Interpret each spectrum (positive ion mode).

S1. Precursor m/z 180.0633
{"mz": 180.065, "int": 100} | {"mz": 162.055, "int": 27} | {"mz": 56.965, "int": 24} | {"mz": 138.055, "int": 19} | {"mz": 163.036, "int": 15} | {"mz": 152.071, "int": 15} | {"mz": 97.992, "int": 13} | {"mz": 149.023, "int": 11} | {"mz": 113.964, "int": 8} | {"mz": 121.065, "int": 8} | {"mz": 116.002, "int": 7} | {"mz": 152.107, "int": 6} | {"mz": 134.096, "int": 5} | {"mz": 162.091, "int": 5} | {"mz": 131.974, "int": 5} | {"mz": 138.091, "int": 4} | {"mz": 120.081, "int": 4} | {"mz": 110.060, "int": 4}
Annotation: Ion formula C7H11NNaO3+; adduct and structure open. This ion alone may not settle the call. tR 163 s.

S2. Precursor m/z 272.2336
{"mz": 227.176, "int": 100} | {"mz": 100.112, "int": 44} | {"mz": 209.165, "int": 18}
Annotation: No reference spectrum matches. Formula candidates: C14H30N3O2+ (92% of fragment height). If right, neutral C14H29N3O2, [M+H]+. Assuming C14H30N3O2+: fragment formulas: 227.176 C12H23N2O2+, 209.165 C12H21N2O+, 100.112 C6H14N+. Neutral losses: C2H7N to 227.176. tR 177 s.

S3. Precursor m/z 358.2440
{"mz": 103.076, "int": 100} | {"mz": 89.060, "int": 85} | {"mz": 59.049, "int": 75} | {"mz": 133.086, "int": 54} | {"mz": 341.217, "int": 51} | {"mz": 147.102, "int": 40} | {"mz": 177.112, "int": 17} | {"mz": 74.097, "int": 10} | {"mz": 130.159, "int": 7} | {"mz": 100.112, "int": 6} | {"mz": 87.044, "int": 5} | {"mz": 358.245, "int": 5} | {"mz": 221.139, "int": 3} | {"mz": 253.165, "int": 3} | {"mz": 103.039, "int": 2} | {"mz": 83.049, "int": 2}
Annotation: [M+NH4]+ of C15H32O8, probably COCCOCCOCCOCCOCCOCCOCCO. Class: Organooxygen compounds. Confidence 0.78. tR 204 s.
Ranked candidates for C15H32O8 [M+NH4]+: COCCOCCOCCOCCOCCOCCOCCO, p=0.78; none of these, p=0.22
Assigned peaks: 358.245: C15H36NO8+ precursor; 341.217: C15H33O8+ (loss of NH3); 177.112: C8H17O4+; 147.102: C7H15O3+; 133.086: C6H13O3+; 103.076: C5H11O2+; 89.060: C4H9O2+; 87.044: C4H7O2+; 59.049: C3H7O+

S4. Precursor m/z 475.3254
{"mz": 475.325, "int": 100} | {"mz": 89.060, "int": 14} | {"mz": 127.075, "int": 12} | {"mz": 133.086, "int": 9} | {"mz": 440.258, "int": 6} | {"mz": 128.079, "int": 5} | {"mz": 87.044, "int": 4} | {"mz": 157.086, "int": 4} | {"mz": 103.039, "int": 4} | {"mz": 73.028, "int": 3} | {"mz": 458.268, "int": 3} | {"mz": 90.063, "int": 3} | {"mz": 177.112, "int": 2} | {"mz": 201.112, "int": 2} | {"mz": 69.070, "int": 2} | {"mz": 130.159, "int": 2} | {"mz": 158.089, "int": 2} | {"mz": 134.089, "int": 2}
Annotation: [M+Na]+ of C24H44N4O4; best candidate, uncertain: O=C1CCCCC(=O)NCCCCCCNC(=O)CCCCC(=O)NCCCCCCN1. Class: Lactams. This ion alone may not settle the call. Confidence 0.62. tR 222 s.
Assigned peaks: 475.325: C24H44N4NaO4+ precursor; 157.086: C8H13O3+; 130.159: C8H20N+; 127.075: C7H11O2+; 103.039: C4H7O3+; 87.044: C4H7O2+; 73.028: C3H5O2+; 69.070: C5H9+

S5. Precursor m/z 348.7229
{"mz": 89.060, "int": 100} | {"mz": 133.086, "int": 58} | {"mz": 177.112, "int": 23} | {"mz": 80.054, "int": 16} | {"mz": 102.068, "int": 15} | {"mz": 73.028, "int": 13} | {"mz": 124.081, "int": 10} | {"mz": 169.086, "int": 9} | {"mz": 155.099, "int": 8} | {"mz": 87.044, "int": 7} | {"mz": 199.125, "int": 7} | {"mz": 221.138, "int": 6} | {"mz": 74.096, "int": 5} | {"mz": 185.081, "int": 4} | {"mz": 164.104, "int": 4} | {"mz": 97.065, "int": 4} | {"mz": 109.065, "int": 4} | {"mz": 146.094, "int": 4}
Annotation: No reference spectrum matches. No formula scored well. Small ions: 89.060 C4H9O2+, 87.044 C4H7O2+, 74.096 C4H12N+, 73.028 C3H5O2+. Often a marker: 89.060 (polyethylene glycol unit); isomers are possible. tR 225 s.

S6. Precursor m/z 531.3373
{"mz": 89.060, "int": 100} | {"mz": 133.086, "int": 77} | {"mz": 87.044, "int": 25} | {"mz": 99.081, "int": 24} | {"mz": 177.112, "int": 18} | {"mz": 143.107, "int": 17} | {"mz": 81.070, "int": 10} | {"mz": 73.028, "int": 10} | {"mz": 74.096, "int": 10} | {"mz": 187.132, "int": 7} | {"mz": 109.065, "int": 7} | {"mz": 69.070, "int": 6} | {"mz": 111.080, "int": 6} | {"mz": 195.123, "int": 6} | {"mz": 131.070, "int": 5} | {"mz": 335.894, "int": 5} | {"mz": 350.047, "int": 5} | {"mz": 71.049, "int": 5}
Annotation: Ion C24H51O12+, likely [M+H]+ of C24H50O12; structure open. Class: Organooxygen compounds. Confidence 0.77. tR 242 s.
Ranked candidates for C24H50O12 [M+H]+: CCC(COCCOCCOCCO)(COCCOCCOCCO)COCCOCCOCCO, p=0.12; OCCOCCOCCOCCOCCOCCCCC(O)COCCOCCOCCOCCO (in silico), p=0.05; none of these, p=0.83
Assigned peaks: 195.123: C8H19O5+; 187.132: C10H19O3+; 177.112: C8H17O4+; 143.107: C8H15O2+; 133.086: C6H13O3+; 131.070: C6H11O3+; 111.080: C7H11O+; 109.065: C7H9O+; 99.081: C6H11O+; 89.060: C4H9O2+; 87.044: C4H7O2+; 81.070: C6H9+; 73.028: C3H5O2+; 71.049: C4H7O+; 69.070: C5H9+

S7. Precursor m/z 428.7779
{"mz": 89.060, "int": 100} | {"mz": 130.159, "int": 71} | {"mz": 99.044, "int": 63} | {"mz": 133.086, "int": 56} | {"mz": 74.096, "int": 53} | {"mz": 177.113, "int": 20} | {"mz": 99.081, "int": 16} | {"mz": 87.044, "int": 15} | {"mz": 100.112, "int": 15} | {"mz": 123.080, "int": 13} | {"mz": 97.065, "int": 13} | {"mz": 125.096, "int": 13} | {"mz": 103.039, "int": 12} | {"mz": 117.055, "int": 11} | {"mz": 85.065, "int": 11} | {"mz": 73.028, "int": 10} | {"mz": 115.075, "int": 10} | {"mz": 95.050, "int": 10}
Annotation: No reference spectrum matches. No formula scored well. Small ions: 130.159 C8H20N+, 125.096 C8H13O+, 117.055 C5H9O3+, 115.075 C6H11O2+, 103.039 C4H7O3+, 100.112 C6H14N+, 99.081 C6H11O+, 99.044 C5H7O2+, 97.065 C6H9O+, 95.050 C6H7O+, 89.060 C4H9O2+, 87.044 C4H7O2+, 85.065 C5H9O+, 74.096 C4H12N+, 73.028 C3H5O2+. Often a marker: 89.060 (polyethylene glycol unit); isomers are possible. tR 264 s.

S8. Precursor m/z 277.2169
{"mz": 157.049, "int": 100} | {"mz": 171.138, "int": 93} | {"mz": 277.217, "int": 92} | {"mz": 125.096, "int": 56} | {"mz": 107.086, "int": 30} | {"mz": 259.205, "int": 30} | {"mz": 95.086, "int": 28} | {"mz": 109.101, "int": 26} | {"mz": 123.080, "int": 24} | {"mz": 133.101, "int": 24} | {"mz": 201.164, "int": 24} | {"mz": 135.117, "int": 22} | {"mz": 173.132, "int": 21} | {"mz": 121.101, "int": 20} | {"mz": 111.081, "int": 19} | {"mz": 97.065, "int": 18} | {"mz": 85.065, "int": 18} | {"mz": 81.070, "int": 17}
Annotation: Ion formula C18H29O2+; adduct and structure open. May be an in-source fragment. Confidence 1.00. tR 313 s.
Assigned peaks: 277.217: C18H29O2+ precursor; 259.205: C18H27O+ (loss of H2O); 201.164: C15H21+ (loss of C3H8O2); 173.132: C13H17+; 171.138: C10H19O2+; 135.117: C10H15+; 133.101: C10H13+; 125.096: C8H13O+; 123.080: C8H11O+; 121.101: C9H13+; 111.081: C7H11O+; 109.101: C8H13+; 107.086: C8H11+; 97.065: C6H9O+; 95.086: C7H11+; 85.065: C5H9O+; 81.070: C6H9+

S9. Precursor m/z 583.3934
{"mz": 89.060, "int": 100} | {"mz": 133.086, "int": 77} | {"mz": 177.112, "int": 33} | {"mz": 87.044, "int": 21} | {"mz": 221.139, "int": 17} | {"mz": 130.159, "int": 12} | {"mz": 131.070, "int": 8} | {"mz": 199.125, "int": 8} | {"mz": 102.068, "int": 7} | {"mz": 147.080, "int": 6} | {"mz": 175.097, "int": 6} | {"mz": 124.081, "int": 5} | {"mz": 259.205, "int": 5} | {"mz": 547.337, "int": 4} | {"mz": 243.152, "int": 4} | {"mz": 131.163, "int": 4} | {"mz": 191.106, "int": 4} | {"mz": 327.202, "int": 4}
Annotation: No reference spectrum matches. No formula scored well. Small ions: 130.159 C8H20N+, 89.060 C4H9O2+, 87.044 C4H7O2+. Often a marker: 89.060 (polyethylene glycol unit); isomers are possible. tR 434 s.

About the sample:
Organism listed for the study: Cyanobacteria
Instrument: Q Exactive
Study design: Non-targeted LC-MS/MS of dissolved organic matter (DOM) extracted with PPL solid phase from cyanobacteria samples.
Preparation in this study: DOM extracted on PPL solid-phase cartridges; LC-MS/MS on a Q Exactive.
Extract: PPL solid phase extraction
Material: dissolved organic matter PPL extract
Data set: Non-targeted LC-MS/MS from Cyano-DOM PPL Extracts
